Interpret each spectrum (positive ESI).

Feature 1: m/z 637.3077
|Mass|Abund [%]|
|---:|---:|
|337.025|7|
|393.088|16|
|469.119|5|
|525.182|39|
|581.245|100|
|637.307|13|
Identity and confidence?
Mass differences fit C4H8 to 581.245. Formula candidates: C29H49O15+ (92% of fragment height). If right, neutral C29H48O15, [M+H]+. tR 8.6 min.

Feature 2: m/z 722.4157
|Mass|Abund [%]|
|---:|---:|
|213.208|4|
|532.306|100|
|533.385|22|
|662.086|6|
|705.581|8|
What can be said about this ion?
[M+Na]+ of C42H57N3O6; best candidate, uncertain: Antioxidant TH-1790, Cc1cc(C(C)(C)C)c(O)c(C)c1Cn1c(=O)n(Cc2c(C)cc(C(C)(C)C)c(O)c2C)c(=O)n(Cc2c(C)cc(C(C)(C)C)c(O)c2C)c1=O. Likely class: Benzene and substituted derivatives. This scan alone may not settle the call. tR 10.7 min.
Candidates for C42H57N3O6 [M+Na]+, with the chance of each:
- Antioxidant TH-1790, Cc1cc(C(C)(C)C)c(O)c(C)c1Cn1c(=O)n(Cc2c(C)cc(C(C)(C)C)c(O)c2C)c(=O)n(Cc2c(C)cc(C(C)(C)C)c(O)c2C)c1=O: 0.53
- CCc1cc(Cn2c(=O)n(Cc3cc(CC)c(O)c(C(C)(C)C)c3)c(=O)n(Cc3cc(CC)c(O)c(C(C)(C)C)c3)c2=O)cc(C(C)(C)C)c1O: 0.03
- CC(C)c1cc(Cn2c(=O)n(Cc3cc(C(C)C)c(O)c(C(C)C)c3)c(=O)n(Cc3cc(C(C)C)c(O)c(C(C)C)c3)c2=O)cc(C(C)C)c1O: 0.03
- none of these: 0.41

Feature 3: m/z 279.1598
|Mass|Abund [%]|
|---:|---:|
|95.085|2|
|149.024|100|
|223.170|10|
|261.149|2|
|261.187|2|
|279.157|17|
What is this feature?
[M+H]+ of C16H22O4; a weak lead is Dibutyl phthalate, CCCCOC(=O)c1ccccc1C(=O)OCCCC or something close to it. Likely class: Benzene and substituted derivatives. tR 9.7 min.
Candidates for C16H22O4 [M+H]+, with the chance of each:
- Dibutyl phthalate, CCCCOC(=O)c1ccccc1C(=O)OCCCC: 0.51
- Diisobutyl phthalate, CC(C)COC(=O)c1ccccc1C(=O)OCC(C)C: 0.07
- MEHP, CCCCC(CC)COC(=O)c1ccccc1C(=O)O: 0.05
- none of these: 0.37

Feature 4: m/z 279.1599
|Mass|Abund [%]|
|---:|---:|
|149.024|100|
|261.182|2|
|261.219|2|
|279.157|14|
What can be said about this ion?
[M+H]+ of C16H22O4; a weak lead is Dibutyl phthalate, CCCCOC(=O)c1ccccc1C(=O)OCCCC or something close to it. Likely class: Benzene and substituted derivatives. tR 9.5 min.
Candidates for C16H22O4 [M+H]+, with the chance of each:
- Dibutyl phthalate, CCCCOC(=O)c1ccccc1C(=O)OCCCC: 0.51
- Diisobutyl phthalate, CC(C)COC(=O)c1ccccc1C(=O)OCC(C)C: 0.07
- MEHP, CCCCC(CC)COC(=O)c1ccccc1C(=O)O: 0.05
- none of these: 0.37

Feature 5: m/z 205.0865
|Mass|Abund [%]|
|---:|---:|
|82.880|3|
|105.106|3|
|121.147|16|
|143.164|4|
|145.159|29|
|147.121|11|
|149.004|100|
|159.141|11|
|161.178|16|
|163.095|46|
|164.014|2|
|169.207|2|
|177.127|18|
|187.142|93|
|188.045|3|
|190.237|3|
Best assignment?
Tentative composition C12H13O3+. This scan alone may not settle the call. Much of the strong signal is not assigned to this ion. tR 9.9 min.

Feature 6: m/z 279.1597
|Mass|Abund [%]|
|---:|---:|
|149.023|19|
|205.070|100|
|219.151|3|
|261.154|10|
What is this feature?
C16H23O4+; most likely C16H22O4 as [M+H]+. No structure assigned. Much of the strong signal is not assigned to this ion. tR 9.0 min.

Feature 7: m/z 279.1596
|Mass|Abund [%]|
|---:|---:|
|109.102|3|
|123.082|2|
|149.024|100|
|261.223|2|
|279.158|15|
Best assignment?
[M+H]+ of C16H22O4; a weak lead is Dibutyl phthalate, CCCCOC(=O)c1ccccc1C(=O)OCCCC or something close to it. Likely class: Benzene and substituted derivatives. tR 10.6 min.
Candidates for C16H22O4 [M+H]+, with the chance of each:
- Dibutyl phthalate, CCCCOC(=O)c1ccccc1C(=O)OCCCC: 0.52
- Diisobutyl phthalate, CC(C)COC(=O)c1ccccc1C(=O)OCC(C)C: 0.07
- MEHP, CCCCC(CC)COC(=O)c1ccccc1C(=O)O: 0.05
- none of these: 0.36

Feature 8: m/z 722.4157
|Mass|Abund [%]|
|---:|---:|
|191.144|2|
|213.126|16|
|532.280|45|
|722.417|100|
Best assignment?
[M+Na]+ of C42H57N3O6; best candidate, uncertain: Antioxidant TH-1790, Cc1cc(C(C)(C)C)c(O)c(C)c1Cn1c(=O)n(Cc2c(C)cc(C(C)(C)C)c(O)c2C)c(=O)n(Cc2c(C)cc(C(C)(C)C)c(O)c2C)c1=O. Likely class: Benzene and substituted derivatives. tR 10.7 min.
Candidates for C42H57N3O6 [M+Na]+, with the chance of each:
- Antioxidant TH-1790, Cc1cc(C(C)(C)C)c(O)c(C)c1Cn1c(=O)n(Cc2c(C)cc(C(C)(C)C)c(O)c2C)c(=O)n(Cc2c(C)cc(C(C)(C)C)c(O)c2C)c1=O: 0.57
- CCc1cc(Cn2c(=O)n(Cc3cc(CC)c(O)c(C(C)(C)C)c3)c(=O)n(Cc3cc(CC)c(O)c(C(C)(C)C)c3)c2=O)cc(C(C)(C)C)c1O: 0.04
- CC(C)c1cc(Cn2c(=O)n(Cc3cc(C(C)C)c(O)c(C(C)C)c3)c(=O)n(Cc3cc(C(C)C)c(O)c(C(C)C)c3)c2=O)cc(C(C)C)c1O: 0.04
- none of these: 0.35

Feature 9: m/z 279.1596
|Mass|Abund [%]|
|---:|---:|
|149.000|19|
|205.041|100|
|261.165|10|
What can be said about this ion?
Ion formula C16H23O4+; adduct and structure open. This scan alone may not settle the call. Much of the strong signal is not assigned to this ion. tR 10.5 min.

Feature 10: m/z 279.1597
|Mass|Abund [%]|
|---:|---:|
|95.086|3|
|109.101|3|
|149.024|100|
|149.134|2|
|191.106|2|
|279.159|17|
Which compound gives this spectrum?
C16H23O4+; most likely C16H22O4 as [M+H]+. No structure assigned. Likely class: Benzene and substituted derivatives. This scan alone may not settle the call. tR 8.9 min.
Candidates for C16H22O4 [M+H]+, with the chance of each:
- Diisobutyl phthalate, CC(C)COC(=O)c1ccccc1C(=O)OCC(C)C: 0.19
- Dibutyl phthalate, CCCCOC(=O)c1ccccc1C(=O)OCCCC: 0.05
- Octyl hydrogen phthalate, CCCCCCCCOC(=O)c1ccccc1C(=O)O: 0.05
- none of these: 0.71

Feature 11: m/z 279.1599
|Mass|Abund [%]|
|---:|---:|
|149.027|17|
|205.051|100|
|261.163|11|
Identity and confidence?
Ion formula C16H23O4+; adduct and structure open. This scan alone may not settle the call. Much of the strong signal is not assigned to this ion. tR 9.5 min.

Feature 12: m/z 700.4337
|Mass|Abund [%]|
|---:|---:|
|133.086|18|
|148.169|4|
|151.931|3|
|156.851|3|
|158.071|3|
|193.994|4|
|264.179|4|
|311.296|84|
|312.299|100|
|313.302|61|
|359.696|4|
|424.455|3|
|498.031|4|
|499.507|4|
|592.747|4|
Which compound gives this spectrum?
Tentative composition C42H58N3O6+. Another ion of the same compound would help confirm this. tR 10.6 min.

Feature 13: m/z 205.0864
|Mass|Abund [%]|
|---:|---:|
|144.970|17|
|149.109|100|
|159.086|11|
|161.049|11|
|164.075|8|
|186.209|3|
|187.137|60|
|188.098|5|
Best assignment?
Tentative composition C12H13O3+. This scan alone may not settle the call. Much of the strong signal is not assigned to this ion. tR 10.7 min.

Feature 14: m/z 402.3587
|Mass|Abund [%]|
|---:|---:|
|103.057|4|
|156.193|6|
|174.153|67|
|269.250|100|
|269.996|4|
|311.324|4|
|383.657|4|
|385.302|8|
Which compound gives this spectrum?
Ion formula C23H48NO4+; adduct and structure open. This scan alone may not settle the call. tR 10.2 min.

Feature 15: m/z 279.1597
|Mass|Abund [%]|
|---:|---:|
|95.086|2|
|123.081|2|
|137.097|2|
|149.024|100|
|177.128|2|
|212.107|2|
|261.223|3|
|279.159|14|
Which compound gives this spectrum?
[M+H]+ of C16H22O4; a weak lead is Dibutyl phthalate, CCCCOC(=O)c1ccccc1C(=O)OCCCC or something close to it. Likely class: Benzene and substituted derivatives. tR 9.0 min.
Candidates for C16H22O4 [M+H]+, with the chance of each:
- Dibutyl phthalate, CCCCOC(=O)c1ccccc1C(=O)OCCCC: 0.51
- Diisobutyl phthalate, CC(C)COC(=O)c1ccccc1C(=O)OCC(C)C: 0.07
- MEHP, CCCCC(CC)COC(=O)c1ccccc1C(=O)O: 0.05
- none of these: 0.37

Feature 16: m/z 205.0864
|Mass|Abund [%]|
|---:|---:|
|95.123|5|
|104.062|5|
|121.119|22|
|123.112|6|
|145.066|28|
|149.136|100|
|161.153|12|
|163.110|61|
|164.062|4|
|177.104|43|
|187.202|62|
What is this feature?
Mass differences fit C2H4O2 to 145.066. Tentative composition C12H13O3+. This scan alone may not settle the call. Much of the strong signal is not assigned to this ion. tR 10.3 min.

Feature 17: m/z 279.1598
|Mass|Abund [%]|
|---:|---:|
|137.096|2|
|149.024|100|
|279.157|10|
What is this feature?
[M+H]+ of C16H22O4; a weak lead is Dibutyl phthalate, CCCCOC(=O)c1ccccc1C(=O)OCCCC or something close to it. Likely class: Benzene and substituted derivatives. tR 10.3 min.
Candidates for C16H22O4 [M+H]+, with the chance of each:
- Dibutyl phthalate, CCCCOC(=O)c1ccccc1C(=O)OCCCC: 0.52
- Diisobutyl phthalate, CC(C)COC(=O)c1ccccc1C(=O)OCC(C)C: 0.07
- MEHP, CCCCC(CC)COC(=O)c1ccccc1C(=O)O: 0.05
- none of these: 0.36

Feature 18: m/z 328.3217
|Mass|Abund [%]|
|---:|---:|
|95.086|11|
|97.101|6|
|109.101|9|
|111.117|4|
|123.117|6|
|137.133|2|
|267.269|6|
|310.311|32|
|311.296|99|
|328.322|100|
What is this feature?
Mass differences fit NH3 to 311.296, H2O to 310.311. Fragments: 311.296 C20H39O2+, 310.311 C20H40NO+, 95.086 C7H11+. [M+H]+ of C20H41NO2; probably NAE 18:0, CCCCCCCCCCCCCCCCCC(=O)NCCO or a near isomer. Likely class: Organonitrogen compounds. tR 10.7 min.
Candidates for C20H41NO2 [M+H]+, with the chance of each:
- NAE 18:0, CCCCCCCCCCCCCCCCCC(=O)NCCO: 0.70
- none of these: 0.30

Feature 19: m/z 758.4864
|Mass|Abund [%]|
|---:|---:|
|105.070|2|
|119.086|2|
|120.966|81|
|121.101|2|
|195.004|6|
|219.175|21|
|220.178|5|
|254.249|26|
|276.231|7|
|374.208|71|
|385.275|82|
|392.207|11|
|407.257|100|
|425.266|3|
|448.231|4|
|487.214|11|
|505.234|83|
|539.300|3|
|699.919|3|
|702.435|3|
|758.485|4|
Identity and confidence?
Tentative composition C44H64N5O6+. Another ion of the same compound would help confirm this. tR 10.7 min.

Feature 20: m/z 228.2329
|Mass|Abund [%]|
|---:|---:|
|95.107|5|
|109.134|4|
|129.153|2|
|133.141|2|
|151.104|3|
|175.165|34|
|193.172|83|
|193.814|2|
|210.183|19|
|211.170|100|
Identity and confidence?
Tentative composition C14H30NO+. This scan alone may not settle the call. Much of the strong signal is not assigned to this ion. tR 10.1 min.

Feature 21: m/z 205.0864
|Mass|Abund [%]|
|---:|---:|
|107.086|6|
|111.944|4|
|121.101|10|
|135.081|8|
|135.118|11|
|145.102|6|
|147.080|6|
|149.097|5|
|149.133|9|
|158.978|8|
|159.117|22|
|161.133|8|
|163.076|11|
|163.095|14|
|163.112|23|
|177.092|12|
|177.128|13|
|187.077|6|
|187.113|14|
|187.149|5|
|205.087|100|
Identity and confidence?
Mass differences fit H2O to 187.077, CO to 177.092, C2H2O to 163.076. Tentative composition C12H13O3+. This scan alone may not settle the call. tR 10.7 min.

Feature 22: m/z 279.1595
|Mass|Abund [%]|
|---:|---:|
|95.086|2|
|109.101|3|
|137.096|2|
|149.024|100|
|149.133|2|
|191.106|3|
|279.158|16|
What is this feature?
[M+H]+ of C16H22O4; a weak lead is Dibutyl phthalate, CCCCOC(=O)c1ccccc1C(=O)OCCCC or something close to it. Likely class: Benzene and substituted derivatives. tR 10.8 min.
Candidates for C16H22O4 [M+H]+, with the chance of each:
- Dibutyl phthalate, CCCCOC(=O)c1ccccc1C(=O)OCCCC: 0.51
- Diisobutyl phthalate, CC(C)COC(=O)c1ccccc1C(=O)OCC(C)C: 0.07
- MEHP, CCCCC(CC)COC(=O)c1ccccc1C(=O)O: 0.05
- none of these: 0.37

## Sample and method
Sample origin: Homo sapiens
MS platform: LTQ Velos ETD
This injection: method: LC-MS/MS lipidomics, positive mode; material: cerebrospinal fluid; clinical group: reference population, no known metabolic disease
Dataset: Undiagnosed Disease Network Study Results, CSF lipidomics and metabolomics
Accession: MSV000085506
